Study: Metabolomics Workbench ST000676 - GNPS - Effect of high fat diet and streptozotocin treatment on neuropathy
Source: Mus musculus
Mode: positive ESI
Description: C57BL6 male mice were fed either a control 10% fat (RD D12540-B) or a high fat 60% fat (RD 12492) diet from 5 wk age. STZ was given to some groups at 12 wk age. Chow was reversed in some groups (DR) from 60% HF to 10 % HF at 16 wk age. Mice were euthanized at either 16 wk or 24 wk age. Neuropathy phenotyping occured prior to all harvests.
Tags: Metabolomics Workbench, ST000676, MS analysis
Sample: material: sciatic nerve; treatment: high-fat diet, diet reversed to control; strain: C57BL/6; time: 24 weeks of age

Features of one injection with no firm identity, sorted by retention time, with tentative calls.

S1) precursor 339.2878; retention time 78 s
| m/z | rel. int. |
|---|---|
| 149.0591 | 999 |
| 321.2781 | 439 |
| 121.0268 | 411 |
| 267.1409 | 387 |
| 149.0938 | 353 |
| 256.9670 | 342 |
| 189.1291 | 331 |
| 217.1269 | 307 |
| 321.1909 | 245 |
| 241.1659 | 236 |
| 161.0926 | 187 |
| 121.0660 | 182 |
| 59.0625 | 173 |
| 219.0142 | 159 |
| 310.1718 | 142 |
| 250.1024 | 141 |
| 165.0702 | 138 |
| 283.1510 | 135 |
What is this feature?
Mass differences fit H2O to 321.2781.

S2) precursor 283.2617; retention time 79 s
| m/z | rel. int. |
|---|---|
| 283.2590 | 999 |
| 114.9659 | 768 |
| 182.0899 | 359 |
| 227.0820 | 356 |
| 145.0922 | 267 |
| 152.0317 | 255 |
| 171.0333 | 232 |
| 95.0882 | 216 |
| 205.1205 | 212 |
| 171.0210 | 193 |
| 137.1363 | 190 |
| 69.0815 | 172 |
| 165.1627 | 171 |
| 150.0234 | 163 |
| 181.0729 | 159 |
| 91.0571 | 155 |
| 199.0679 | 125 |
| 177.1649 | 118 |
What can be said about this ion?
Tentative composition C18H35O2+. A better scan would help confirm this.

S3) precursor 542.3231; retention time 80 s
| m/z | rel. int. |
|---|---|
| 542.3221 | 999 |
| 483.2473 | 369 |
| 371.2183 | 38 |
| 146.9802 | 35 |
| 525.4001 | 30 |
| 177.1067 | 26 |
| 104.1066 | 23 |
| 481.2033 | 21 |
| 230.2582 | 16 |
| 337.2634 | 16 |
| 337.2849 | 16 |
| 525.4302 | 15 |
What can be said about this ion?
Mass differences fit C3H9N to 483.2473. Main product ions: 483.2473 C23H41NaO7P+, 371.2183 C16H36O7P+. Likely formula C26H50NO7P ([M+Na]+, ion C26H50NNaO7P+). Likely class: Glycerophospholipids.

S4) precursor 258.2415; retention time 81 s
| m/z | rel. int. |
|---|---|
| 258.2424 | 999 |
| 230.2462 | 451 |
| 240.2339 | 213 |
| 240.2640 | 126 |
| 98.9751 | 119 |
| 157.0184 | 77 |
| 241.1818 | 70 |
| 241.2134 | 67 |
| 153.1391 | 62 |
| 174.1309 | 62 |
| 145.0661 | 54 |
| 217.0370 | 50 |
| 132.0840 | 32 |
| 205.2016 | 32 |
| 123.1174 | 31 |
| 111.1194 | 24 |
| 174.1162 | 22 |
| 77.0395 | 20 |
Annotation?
Mass differences fit CO to 230.2462. Tentative composition C15H32NO2+. A better scan would help confirm this.

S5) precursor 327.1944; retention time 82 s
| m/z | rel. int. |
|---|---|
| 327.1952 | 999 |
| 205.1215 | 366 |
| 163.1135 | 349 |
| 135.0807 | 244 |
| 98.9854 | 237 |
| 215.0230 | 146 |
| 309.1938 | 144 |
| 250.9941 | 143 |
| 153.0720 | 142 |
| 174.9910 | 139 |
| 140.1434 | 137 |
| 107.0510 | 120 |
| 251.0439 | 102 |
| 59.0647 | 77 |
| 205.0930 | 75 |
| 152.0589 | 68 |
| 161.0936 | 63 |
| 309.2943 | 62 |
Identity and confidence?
Peaks explained: 205.1215 C13H17O2+, 135.0807 C9H11O+. Tentative composition C21H27O3+.

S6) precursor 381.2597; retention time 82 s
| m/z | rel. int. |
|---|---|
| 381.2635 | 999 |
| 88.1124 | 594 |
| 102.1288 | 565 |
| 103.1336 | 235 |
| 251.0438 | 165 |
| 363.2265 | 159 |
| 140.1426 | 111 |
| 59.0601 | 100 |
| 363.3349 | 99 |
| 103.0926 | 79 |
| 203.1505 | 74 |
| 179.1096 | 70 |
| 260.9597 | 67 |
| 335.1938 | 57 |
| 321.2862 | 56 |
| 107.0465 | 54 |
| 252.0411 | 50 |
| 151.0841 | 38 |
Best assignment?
By mass alone: 140.1426 C9H18N+, 102.1288 C6H16N+, 88.1124 C5H14N+.

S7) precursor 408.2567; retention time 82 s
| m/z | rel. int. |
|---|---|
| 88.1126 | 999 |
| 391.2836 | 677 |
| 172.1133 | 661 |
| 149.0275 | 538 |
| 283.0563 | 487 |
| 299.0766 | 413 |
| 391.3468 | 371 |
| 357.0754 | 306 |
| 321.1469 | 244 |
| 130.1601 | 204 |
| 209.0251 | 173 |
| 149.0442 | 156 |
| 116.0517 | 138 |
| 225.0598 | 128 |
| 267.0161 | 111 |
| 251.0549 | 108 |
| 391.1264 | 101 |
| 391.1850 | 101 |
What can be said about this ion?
By mass alone: 130.1601 C8H20N+, 88.1126 C5H14N+.

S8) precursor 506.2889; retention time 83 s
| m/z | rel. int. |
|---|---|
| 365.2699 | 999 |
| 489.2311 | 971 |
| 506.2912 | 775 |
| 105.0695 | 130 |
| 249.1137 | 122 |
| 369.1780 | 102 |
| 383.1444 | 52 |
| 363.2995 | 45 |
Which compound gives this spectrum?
Mass differences fit C2H8NO4P to 365.2699. Fragments: 365.2699 C22H37O4+, 249.1137 C14H17O4+, 105.0695 C8H9+. Tentative composition C24H45NO8P+. Likely class: Glycerophospholipids.

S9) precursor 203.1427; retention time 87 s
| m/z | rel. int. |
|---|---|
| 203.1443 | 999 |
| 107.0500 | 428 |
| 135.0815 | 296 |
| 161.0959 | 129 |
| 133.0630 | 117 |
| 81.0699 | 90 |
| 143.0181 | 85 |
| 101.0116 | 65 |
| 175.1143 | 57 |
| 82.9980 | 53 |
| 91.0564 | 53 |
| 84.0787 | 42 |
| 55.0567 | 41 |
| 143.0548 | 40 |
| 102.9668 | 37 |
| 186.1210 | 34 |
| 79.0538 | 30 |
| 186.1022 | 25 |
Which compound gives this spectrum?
Mass differences fit C3H6 to 161.0959. Composition C14H19O+; not identified further. A better scan would help confirm this.

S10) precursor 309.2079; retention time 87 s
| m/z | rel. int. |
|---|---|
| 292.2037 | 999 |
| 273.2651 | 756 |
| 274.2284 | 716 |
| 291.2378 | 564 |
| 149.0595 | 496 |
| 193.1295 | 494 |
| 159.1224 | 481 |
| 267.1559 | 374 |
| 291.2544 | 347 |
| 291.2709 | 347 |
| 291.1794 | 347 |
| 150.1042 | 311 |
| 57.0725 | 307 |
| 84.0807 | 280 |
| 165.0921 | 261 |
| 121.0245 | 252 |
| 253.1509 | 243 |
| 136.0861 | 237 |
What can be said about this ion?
By mass alone: 84.0807 C5H10N+. Possible markers: 84.0807 (lysine or pipecolate immonium).

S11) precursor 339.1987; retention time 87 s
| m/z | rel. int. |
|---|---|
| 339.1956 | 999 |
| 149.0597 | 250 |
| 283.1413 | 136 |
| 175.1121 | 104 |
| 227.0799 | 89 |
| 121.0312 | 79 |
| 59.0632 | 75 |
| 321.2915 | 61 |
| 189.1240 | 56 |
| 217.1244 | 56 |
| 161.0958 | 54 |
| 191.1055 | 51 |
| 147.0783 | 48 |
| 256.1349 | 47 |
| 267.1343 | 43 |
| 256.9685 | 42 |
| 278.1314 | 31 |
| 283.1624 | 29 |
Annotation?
Unassigned.

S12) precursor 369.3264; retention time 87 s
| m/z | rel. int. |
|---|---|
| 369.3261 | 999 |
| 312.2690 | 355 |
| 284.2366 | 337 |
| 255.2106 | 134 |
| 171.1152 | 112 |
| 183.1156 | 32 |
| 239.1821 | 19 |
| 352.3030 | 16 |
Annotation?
Main product ions: 312.2690 C22H34N+, 284.2366 C20H30N+. Likely formula C25H40N2 ([M+H]+, ion C25H41N2+).

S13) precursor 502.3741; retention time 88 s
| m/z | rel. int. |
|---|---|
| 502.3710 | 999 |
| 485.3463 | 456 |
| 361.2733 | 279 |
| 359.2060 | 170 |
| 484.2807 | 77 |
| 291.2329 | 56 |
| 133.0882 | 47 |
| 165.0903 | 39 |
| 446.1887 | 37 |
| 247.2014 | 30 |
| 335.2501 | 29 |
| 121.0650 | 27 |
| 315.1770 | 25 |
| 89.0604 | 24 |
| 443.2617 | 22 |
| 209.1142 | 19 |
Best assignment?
Mass differences fit NH3 to 485.3463. Main product ions: 485.3463 C27H49O7+, 359.2060 C18H31O7+, 165.0903 C10H13O2+. Tentatively CCCCCCCCCc1ccc(OCCOCCOCCOCCOCCOCCO)cc1 or a related isomer (C27H48O7, [M+NH4]+).
Possible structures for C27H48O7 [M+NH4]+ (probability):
  CCCCCCCCCc1ccc(OCCOCCOCCOCCOCCOCCO)cc1 (37%)
  CCCCCCC(C)(C)c1ccc(OCCOCCOCCOCCOCCOCCO)cc1 (5%)
  CCC(C)CCC(CC)c1ccc(OCCOCCOCCOCCOCCOCCO)cc1 (4%)
  CCCCCC(C)(CC)c1ccc(OCCOCCOCCOCCOCCOCCO)cc1 (3%)
  none of these (51%)

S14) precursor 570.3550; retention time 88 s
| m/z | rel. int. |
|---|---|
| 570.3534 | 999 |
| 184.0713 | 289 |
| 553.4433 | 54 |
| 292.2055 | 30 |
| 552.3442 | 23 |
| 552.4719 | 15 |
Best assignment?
Composition C30H53NO7P+; not identified further. A better scan would help confirm this.

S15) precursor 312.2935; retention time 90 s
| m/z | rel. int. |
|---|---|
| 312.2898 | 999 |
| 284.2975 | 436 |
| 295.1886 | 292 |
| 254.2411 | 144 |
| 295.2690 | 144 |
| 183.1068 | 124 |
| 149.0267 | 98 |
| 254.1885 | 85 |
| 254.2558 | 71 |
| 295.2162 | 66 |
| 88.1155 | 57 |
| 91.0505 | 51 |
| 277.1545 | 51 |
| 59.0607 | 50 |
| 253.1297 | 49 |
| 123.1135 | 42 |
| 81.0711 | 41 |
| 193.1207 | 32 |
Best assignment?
Mass differences fit CO to 284.2975. By mass alone: 59.0607 C2H7N2+.

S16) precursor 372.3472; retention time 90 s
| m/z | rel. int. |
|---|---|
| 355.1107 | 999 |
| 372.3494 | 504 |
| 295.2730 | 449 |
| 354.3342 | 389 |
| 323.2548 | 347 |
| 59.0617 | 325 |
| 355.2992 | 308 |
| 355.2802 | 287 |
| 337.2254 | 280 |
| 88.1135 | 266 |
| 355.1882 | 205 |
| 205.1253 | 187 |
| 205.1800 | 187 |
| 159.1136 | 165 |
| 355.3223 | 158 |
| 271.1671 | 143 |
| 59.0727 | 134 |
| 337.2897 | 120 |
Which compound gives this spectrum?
Main product ions: 355.3223 C22H43O3+, 354.3342 C22H44NO2+, 205.1800 C11H25O3+. Tentative composition C22H46NO3+.

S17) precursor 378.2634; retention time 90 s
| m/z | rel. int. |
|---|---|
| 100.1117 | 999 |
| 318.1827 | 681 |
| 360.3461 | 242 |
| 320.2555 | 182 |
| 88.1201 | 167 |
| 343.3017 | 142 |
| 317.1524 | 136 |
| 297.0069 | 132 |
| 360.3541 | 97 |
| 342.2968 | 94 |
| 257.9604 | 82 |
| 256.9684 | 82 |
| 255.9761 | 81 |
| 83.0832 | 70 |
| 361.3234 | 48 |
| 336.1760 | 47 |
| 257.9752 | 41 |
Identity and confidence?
Tentative composition C22H36NO4+.

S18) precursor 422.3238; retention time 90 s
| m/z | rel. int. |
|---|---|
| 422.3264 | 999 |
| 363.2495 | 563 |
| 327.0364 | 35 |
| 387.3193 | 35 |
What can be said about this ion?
Mass differences fit C3H9N to 363.2495. Probably CAR 16:0, C23H45NO4, as [M+Na]+.

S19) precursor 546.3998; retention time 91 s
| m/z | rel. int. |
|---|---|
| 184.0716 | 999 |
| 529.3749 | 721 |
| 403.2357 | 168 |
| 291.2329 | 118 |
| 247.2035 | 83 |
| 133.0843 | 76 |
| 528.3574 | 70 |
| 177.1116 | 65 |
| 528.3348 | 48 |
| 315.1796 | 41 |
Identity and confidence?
Mass differences fit NH3 to 529.3749.

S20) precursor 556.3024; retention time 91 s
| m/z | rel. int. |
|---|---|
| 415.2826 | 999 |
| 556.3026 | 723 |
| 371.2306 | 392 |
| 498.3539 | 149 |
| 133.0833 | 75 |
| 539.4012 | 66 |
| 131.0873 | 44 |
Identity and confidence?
Mass differences fit C2H8NO4P to 415.2826. Tentative composition C28H47NO8P+.

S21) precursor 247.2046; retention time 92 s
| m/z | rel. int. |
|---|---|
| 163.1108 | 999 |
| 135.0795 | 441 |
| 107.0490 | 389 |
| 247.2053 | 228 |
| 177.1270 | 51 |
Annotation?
Assigned ions: 177.1270 C12H17O+, 163.1108 C11H15O+, 135.0795 C9H11O+, 107.0490 C7H7O+. Tentative composition C17H27O+.

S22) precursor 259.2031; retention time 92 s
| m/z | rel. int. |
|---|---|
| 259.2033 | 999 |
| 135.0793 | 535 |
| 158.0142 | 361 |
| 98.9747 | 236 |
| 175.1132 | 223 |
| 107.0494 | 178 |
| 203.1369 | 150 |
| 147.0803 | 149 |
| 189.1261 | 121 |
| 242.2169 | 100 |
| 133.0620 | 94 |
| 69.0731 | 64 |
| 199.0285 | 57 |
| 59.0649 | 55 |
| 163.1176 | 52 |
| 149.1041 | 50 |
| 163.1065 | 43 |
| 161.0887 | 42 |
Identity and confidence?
No annotation.

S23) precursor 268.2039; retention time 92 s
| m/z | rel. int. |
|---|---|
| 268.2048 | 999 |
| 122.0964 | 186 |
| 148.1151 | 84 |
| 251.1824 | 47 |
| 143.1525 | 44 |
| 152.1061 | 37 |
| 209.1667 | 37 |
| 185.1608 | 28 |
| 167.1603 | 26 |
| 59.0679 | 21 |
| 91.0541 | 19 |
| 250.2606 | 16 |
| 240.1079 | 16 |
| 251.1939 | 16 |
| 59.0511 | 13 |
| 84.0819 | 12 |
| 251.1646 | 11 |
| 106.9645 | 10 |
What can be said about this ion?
By mass alone: 122.0964 C8H12N+, 91.0541 C7H7+, 84.0819 C5H10N+.

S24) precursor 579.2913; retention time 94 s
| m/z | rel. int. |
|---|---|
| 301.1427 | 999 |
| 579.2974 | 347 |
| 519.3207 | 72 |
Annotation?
Composition C32H44NaO8+; not identified further. A better scan would help confirm this.

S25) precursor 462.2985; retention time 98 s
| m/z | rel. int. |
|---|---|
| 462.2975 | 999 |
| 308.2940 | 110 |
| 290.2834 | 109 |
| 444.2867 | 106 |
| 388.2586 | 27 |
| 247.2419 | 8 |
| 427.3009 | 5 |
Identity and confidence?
Mass differences fit H2O to 444.2867. Tentative formulas, best first: C23H45NO6P+ (score 0.77, explains 94%); C25H40N3O5+ (score 0.19, explains 94%). The first would be C23H44NO6P as [M+H]+. If C23H45NO6P+: fragments: 444.2867 C23H43NO5P+, 388.2586 C20H39NO4P+, 308.2940 C20H38NO+, 290.2834 C20H36N+.
